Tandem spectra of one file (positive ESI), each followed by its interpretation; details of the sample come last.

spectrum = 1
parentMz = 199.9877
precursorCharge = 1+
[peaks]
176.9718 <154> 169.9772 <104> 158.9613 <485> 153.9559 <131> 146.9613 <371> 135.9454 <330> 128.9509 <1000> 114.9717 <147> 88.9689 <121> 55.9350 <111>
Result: Reads as inorganic or metal-containing ion. It comes off at 12.9 min.

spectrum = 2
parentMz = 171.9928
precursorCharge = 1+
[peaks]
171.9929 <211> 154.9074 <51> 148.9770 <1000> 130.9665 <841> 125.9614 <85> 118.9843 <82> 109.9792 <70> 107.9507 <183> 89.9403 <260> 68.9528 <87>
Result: Reads as inorganic or metal-containing ion. It comes off at 12.9 min.

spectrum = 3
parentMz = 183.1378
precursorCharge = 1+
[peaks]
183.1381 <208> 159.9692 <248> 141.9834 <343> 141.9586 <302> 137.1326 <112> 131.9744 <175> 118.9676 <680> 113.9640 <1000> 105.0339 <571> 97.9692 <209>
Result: Ion formula probably C11H19O2+. The call may need more than this one scan. Some main peaks are unassigned, so the spectrum may be mixed. It comes off at 12.9 min.

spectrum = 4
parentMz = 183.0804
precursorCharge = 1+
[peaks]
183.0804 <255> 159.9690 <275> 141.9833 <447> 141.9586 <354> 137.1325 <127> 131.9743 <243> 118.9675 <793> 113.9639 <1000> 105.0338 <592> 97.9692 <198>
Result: The ion is C13H11O+. Some main peaks are unassigned, so the spectrum may be mixed. It comes off at 12.9 min.

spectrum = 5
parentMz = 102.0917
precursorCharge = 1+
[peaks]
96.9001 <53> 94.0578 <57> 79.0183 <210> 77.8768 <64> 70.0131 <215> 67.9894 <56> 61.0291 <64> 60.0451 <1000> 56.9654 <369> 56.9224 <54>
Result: Losses from the precursor: C3H6 to 60.0451. By mass alone: 60.0451 C2H6NO+. Formula: undetermined. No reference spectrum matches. It comes off at 12.9 min.

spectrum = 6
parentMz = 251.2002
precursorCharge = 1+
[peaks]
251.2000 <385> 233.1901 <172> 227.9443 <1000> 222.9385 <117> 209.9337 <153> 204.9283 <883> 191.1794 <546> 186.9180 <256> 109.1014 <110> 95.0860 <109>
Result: Likely formula C16H26O2 ([M+H]+, ion C16H27O2+). Some main peaks are unassigned, so the spectrum may be mixed. It comes off at 12.9 min.

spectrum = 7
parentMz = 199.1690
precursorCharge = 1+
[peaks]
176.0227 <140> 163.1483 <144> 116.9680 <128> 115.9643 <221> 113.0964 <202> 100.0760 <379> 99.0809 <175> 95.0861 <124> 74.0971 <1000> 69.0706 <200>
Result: The ion is C12H23O2+. It comes off at 12.9 min.

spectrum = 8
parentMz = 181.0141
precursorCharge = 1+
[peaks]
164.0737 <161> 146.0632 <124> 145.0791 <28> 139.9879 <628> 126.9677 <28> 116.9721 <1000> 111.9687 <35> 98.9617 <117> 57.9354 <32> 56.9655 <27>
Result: Reads as inorganic or metal-containing ion. It comes off at 12.9 min.

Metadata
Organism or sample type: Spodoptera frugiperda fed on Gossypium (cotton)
Acquired on: Q Exactive
Preparation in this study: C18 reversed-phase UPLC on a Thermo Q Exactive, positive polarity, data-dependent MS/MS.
Sample: method: C18 reversed phase UPLC, positive mode, Q Exactive; material: larval faeces
Data set: Massive Cotton pos gutcontent faeces
